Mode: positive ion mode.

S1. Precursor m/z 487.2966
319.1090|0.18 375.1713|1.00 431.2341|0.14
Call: Tentatively CC(C)(C)c1cc2c(c(C(C)(C)C)c1)OP(=O)(O)Oc1c(cc(C(C)(C)C)cc1C(C)(C)C)C2 (C29H43O4P, [M+H]+). Likely class: Organic phosphoric acids and derivatives. Confidence 0.53. It comes off at 346 s.
Ranked candidates for C29H43O4P [M+H]+: 53% CC(C)(C)c1cc2c(c(C(C)(C)C)c1)OP(=O)(O)Oc1c(cc(C(C)(C)C)cc1C(C)(C)C)C2; 4% CC(C)(C)c1ccc2c(C(C)(C)C)c1Cc1c(C(C)(C)C)ccc(c1C(C)(C)C)OP(=O)(O)O2; 4% COP1(=O)Oc2c(cc(C(C)(C)C)cc2C(C)(C)C)-c2cc(C(C)(C)C)cc(C(C)(C)C)c2O1; 4% CC(C)(C)c1cc2c(c(C(C)(C)C)c1)Cc1c(cc(C(C)(C)C)cc1C(C)(C)C)OP(=O)(O)O2; 35% none of these
Peak assignments: 319.1090 = C17H20O4P+; 375.1713 = C21H28O4P+; 431.2341 = C25H36O4P+ (C4H8 lost)

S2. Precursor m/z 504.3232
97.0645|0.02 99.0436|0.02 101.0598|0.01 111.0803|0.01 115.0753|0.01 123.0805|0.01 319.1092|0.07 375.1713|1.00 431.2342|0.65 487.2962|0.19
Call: Tentative composition C29H47NO4P+. Confidence 0.59. It comes off at 350 s.
Ranked candidates for C29H43O4P [M+NH4]+: 47% CC(C)(C)c1cc2c(c(C(C)(C)C)c1)OP(=O)(O)Oc1c(cc(C(C)(C)C)cc1C(C)(C)C)C2; 53% none of these
Peak assignments: 319.1092 = C17H20O4P+; 375.1713 = C21H28O4P+; 431.2342 = C25H36O4P+ (C4H11N lost); 487.2962 = C29H44O4P+ (NH3 lost)

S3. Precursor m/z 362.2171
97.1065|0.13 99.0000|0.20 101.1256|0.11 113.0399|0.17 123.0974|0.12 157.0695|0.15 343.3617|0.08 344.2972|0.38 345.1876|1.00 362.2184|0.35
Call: Tentative composition C17H32NO7+. This scan alone may not settle the call. It comes off at 351 s.

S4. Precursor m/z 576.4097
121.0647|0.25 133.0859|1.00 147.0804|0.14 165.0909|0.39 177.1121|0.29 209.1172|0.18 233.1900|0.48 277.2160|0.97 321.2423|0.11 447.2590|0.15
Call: Tentatively Anapoe-X-114, CC(C)(C)CC(C)(C)c1ccc(OCCOCCOCCOCCOCCOCCOCCOCCO)cc1 (C30H54O9, [M+NH4]+). Likely class: Benzene and substituted derivatives. Confidence 0.61. It comes off at 353 s.
Ranked candidates for C30H54O9 [M+NH4]+: 61% Anapoe-X-114, CC(C)(C)CC(C)(C)c1ccc(OCCOCCOCCOCCOCCOCCOCCOCCO)cc1; 39% none of these
Peak assignments: 121.0647 = C8H9O+; 133.0859 = C6H13O3+; 147.0804 = C10H11O+; 165.0909 = C10H13O2+; 177.1121 = C8H17O4+; 209.1172 = C12H17O3+; 233.1900 = C16H25O+; 277.2160 = C18H29O2+; 447.2590 = C22H39O9+

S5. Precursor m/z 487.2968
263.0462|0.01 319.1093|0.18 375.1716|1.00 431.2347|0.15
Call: Tentatively CC(C)(C)c1cc2c(c(C(C)(C)C)c1)OP(=O)(O)Oc1c(cc(C(C)(C)C)cc1C(C)(C)C)C2 (C29H43O4P, [M+H]+). Likely class: Organic phosphoric acids and derivatives. Confidence 0.54. It comes off at 356 s.
Ranked candidates for C29H43O4P [M+H]+: 54% CC(C)(C)c1cc2c(c(C(C)(C)C)c1)OP(=O)(O)Oc1c(cc(C(C)(C)C)cc1C(C)(C)C)C2; 4% CC(C)(C)c1ccc2c(C(C)(C)C)c1Cc1c(C(C)(C)C)ccc(c1C(C)(C)C)OP(=O)(O)O2; 4% COP1(=O)Oc2c(cc(C(C)(C)C)cc2C(C)(C)C)-c2cc(C(C)(C)C)cc(C(C)(C)C)c2O1; 4% CC(C)(C)c1cc2c(c(C(C)(C)C)c1)Cc1c(cc(C(C)(C)C)cc1C(C)(C)C)OP(=O)(O)O2; 34% none of these
Peak assignments: 319.1093 = C17H20O4P+; 375.1716 = C21H28O4P+; 431.2347 = C25H36O4P+ (C4H8 lost)

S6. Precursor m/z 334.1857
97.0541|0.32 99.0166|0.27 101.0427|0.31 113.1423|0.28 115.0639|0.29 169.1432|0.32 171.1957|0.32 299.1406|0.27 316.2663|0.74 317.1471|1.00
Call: Tentative composition C15H28NO7+. This scan alone may not settle the call. Much of the strong signal is not assigned to this ion. It comes off at 357 s.

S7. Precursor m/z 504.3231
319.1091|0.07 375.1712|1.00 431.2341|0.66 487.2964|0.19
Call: Tentative composition C29H47NO4P+. Confidence 0.59. It comes off at 367 s.
Ranked candidates for C29H43O4P [M+NH4]+: 47% CC(C)(C)c1cc2c(c(C(C)(C)C)c1)OP(=O)(O)Oc1c(cc(C(C)(C)C)cc1C(C)(C)C)C2; 53% none of these
Peak assignments: 319.1091 = C17H20O4P+; 375.1712 = C21H28O4P+; 431.2341 = C25H36O4P+ (C4H11N lost); 487.2964 = C29H44O4P+ (NH3 lost)

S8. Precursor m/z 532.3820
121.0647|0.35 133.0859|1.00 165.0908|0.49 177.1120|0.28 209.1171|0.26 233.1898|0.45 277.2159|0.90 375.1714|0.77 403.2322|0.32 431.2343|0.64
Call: Likely CC(C)(C)CC(C)(C)c1ccc(OCCOCCOCCOCCOCCOCCOCCO)cc1 (C28H50O8, [M+NH4]+). Likely class: Benzene and substituted derivatives. Confidence 0.73. It comes off at 367 s.
Ranked candidates for C28H50O8 [M+NH4]+: 73% CC(C)(C)CC(C)(C)c1ccc(OCCOCCOCCOCCOCCOCCOCCO)cc1; 27% none of these
Peak assignments: 121.0647 = C8H9O+; 165.0908 = C10H13O2+; 209.1171 = C12H17O3+; 233.1898 = C16H25O+; 277.2159 = C18H29O2+; 403.2322 = C20H35O8+

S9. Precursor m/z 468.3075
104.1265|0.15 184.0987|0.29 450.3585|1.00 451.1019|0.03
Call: The ion is C22H47NO7P+. This scan alone may not settle the call. Much of the strong signal is not assigned to this ion. It comes off at 375 s.

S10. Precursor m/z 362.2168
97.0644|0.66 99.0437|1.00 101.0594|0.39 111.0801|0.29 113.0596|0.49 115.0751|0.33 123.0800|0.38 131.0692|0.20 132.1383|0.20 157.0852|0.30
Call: C17H32NO7+; most likely C17H28O7 as [M+NH4]+. No structure assigned. Confidence 0.79. It comes off at 376 s.
Peak assignments: 97.0644 = C6H9O+; 99.0437 = C5H7O2+; 101.0594 = C5H9O2+; 111.0801 = C7H11O+; 113.0596 = C6H9O2+; 115.0751 = C6H11O2+; 123.0800 = C8H11O+; 131.0692 = C6H11O3+; 157.0852 = C8H13O3+

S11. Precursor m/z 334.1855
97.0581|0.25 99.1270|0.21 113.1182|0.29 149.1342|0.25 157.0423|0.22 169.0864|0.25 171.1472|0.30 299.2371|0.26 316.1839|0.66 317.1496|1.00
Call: The ion is C15H28NO7+. This scan alone may not settle the call. Much of the strong signal is not assigned to this ion. It comes off at 377 s.

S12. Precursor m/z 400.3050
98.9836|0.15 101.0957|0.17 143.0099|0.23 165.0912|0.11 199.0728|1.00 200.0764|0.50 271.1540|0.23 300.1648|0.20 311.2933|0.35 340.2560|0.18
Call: Tentative composition C22H42NO5+. This scan alone may not settle the call. It comes off at 379 s.

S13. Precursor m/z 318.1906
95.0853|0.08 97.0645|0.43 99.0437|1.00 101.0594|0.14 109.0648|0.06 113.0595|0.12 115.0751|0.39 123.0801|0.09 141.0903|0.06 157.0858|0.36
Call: C15H28NO6+; most likely C15H24O6 as [M+NH4]+. No structure assigned. Confidence 0.88. It comes off at 380 s.
Ranked candidates for C15H24O6 [M+NH4]+: 11% CC=COC1C(C2COC(C)(C)O2)OC2OC(C)(C)OC21; 89% none of these
Peak assignments: 95.0853 = C7H11+; 97.0645 = C6H9O+; 99.0437 = C5H7O2+; 101.0594 = C5H9O2+; 109.0648 = C7H9O+; 113.0595 = C6H9O2+; 115.0751 = C6H11O2+; 123.0801 = C8H11O+; 141.0903 = C8H13O2+; 157.0858 = C8H13O3+

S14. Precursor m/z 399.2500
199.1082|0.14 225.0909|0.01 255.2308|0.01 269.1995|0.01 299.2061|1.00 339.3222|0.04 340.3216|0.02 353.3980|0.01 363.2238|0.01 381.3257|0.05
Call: The ion is C18H40O7P+. This scan alone may not settle the call. It comes off at 383 s.

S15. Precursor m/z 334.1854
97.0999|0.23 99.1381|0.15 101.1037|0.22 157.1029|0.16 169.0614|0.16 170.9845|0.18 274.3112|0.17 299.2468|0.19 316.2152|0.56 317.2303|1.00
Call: The ion is C15H28NO7+. This scan alone may not settle the call. Much of the strong signal is not assigned to this ion. It comes off at 386 s.

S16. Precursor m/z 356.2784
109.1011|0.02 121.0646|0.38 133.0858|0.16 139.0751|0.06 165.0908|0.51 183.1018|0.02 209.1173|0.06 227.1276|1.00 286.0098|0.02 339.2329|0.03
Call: Tentatively CC(C)(C)CC(C)(C)c1ccc(OCCOCCOCCO)cc1 (C20H34O4, [M+NH4]+). Likely class: Benzene and substituted derivatives. Confidence 0.65. It comes off at 387 s.
Ranked candidates for C20H34O4 [M+NH4]+: 65% CC(C)(C)CC(C)(C)c1ccc(OCCOCCOCCO)cc1; 6% CCCCCC(C)(C)c1ccc(OCCOCCOCCO)cc1; 29% none of these
Peak assignments: 121.0646 = C8H9O+; 139.0751 = C8H11O2+; 165.0908 = C10H13O2+; 227.1276 = C12H19O4+

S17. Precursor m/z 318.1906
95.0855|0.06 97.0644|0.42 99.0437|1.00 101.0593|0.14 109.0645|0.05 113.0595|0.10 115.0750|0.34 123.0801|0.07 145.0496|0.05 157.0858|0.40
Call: C15H28NO6+; most likely C15H24O6 as [M+NH4]+. No structure assigned. Confidence 0.88. It comes off at 389 s.
Ranked candidates for C15H24O6 [M+NH4]+: 11% CC=COC1C(C2COC(C)(C)O2)OC2OC(C)(C)OC21; 89% none of these
Peak assignments: 95.0855 = C7H11+; 97.0644 = C6H9O+; 99.0437 = C5H7O2+; 101.0593 = C5H9O2+; 109.0645 = C7H9O+; 113.0595 = C6H9O2+; 115.0750 = C6H11O2+; 123.0801 = C8H11O+; 145.0496 = C6H9O4+; 157.0858 = C8H13O3+

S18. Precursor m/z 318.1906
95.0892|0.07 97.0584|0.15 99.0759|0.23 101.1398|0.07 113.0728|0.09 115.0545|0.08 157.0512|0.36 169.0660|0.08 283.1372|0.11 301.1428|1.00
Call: The ion is C15H28NO6+. This scan alone may not settle the call. Much of the strong signal is not assigned to this ion. It comes off at 390 s.

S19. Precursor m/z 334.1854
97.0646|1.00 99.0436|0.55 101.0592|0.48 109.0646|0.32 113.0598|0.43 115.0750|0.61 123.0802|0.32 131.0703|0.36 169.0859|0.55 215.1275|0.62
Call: C15H28NO7+; most likely C15H24O7 as [M+NH4]+. No structure assigned. This scan alone may not settle the call. Confidence 0.75. It comes off at 396 s.
Peak assignments: 97.0646 = C6H9O+; 99.0436 = C5H7O2+; 101.0592 = C5H9O2+; 109.0646 = C7H9O+; 113.0598 = C6H9O2+; 115.0750 = C6H11O2+; 123.0802 = C8H11O+; 131.0703 = C6H11O3+; 169.0859 = C9H13O3+; 215.1275 = C11H19O4+

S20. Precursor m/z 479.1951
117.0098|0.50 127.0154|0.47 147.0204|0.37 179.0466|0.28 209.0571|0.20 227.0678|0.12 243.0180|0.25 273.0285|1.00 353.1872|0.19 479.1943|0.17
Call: C21H37O8P2+; most likely C21H36O8P2 as [M+H]+. No structure assigned. Confidence 0.81. It comes off at 399 s.
Ranked candidates for C21H36O8P2 [M+H]+: 13% COP(=O)(OC)OCC1(CO)COP(Oc2ccc(C(C)(C)C)cc2C(C)(C)C)OC1 (in silico); 87% none of these
Peak assignments: 127.0154 = C2H8O4P+; 147.0204 = C5H8O3P+; 179.0466 = C6H12O4P+; 209.0571 = C7H14O5P+; 243.0180 = C6H13O6P2+; 273.0285 = C7H15O7P2+; 353.1872 = C19H30O4P+; 479.1943 = C21H37O8P2+ (precursor)

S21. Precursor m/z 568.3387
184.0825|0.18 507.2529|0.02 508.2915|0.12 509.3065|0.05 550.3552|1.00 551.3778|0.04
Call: Tentative composition C30H51NO7P+. This scan alone may not settle the call. Much of the strong signal is not assigned to this ion. It comes off at 403 s.

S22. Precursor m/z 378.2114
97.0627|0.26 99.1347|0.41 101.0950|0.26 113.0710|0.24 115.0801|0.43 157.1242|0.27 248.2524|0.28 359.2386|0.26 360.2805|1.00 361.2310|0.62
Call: Low-mass fragments fit 113.0710 C5H9N2O+. It comes off at 404 s.

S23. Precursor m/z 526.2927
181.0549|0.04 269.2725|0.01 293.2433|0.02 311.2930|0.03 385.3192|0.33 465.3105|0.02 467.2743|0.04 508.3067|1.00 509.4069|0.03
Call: Tentative composition C30H36N7O2+. This scan alone may not settle the call. It comes off at 406 s.

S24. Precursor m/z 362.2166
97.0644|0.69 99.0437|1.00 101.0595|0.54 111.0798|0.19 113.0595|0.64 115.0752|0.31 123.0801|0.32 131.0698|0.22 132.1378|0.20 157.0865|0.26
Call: C17H32NO7+; most likely C17H28O7 as [M+NH4]+. No structure assigned. Confidence 0.79. It comes off at 408 s.
Peak assignments: 97.0644 = C6H9O+; 99.0437 = C5H7O2+; 101.0595 = C5H9O2+; 111.0798 = C7H11O+; 113.0595 = C6H9O2+; 115.0752 = C6H11O2+; 123.0801 = C8H11O+; 131.0698 = C6H11O3+; 157.0865 = C8H13O3+

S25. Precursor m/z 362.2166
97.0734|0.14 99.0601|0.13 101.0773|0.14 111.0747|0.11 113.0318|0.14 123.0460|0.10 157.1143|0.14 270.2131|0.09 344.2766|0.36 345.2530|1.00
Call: The ion is C17H32NO7+. This scan alone may not settle the call. Much of the strong signal is not assigned to this ion. It comes off at 409 s.

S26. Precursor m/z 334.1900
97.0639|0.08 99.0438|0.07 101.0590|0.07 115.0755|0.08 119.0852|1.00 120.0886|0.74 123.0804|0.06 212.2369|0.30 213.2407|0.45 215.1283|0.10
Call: Low-mass fragments fit 123.0804 C8H11O+, 119.0852 C9H11+, 115.0755 C6H11O2+, 99.0438 C5H7O2+. It comes off at 409 s.

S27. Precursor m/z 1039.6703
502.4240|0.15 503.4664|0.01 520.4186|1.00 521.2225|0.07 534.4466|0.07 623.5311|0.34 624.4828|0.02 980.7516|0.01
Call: Tentative composition C52H101N2O14P2+. This scan alone may not settle the call. Much of the strong signal is not assigned to this ion. It comes off at 413 s.

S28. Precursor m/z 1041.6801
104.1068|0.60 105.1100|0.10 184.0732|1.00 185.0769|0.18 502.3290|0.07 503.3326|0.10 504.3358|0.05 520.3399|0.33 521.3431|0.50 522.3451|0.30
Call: Tentative composition C52H101N2O14P2+. What was isolated is the M+2 isotope of that ion. Confidence 0.61. It comes off at 414 s.

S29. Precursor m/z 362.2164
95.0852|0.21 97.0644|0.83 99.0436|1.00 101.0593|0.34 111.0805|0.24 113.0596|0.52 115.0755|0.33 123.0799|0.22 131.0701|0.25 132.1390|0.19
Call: C17H32NO7+; most likely C17H28O7 as [M+NH4]+. No structure assigned. Confidence 0.79. It comes off at 420 s.
Peak assignments: 95.0852 = C7H11+; 97.0644 = C6H9O+; 99.0436 = C5H7O2+; 101.0593 = C5H9O2+; 111.0805 = C7H11O+; 113.0596 = C6H9O2+; 115.0755 = C6H11O2+; 123.0799 = C8H11O+; 131.0701 = C6H11O3+

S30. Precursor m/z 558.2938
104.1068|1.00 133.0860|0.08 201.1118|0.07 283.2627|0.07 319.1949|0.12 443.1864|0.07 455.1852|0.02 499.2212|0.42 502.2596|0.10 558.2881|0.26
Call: Tentatively the lipid LPC 18:2 (C26H50NO7P, [M+K]+). Another ion of the same compound would help confirm this. Confidence 0.57. It comes off at 420 s.
Peak assignments: 104.1068 = C5H14NO+; 201.1118 = C10H17O4+; 283.2627 = C18H35O2+; 499.2212 = C23H41KO7P+ (C3H9N lost)

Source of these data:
Source: Homo sapiens
MS platform: LTQ Velos ETD
Material: blood plasma
Method: LC-MS/MS lipidomics, positive mode
Title: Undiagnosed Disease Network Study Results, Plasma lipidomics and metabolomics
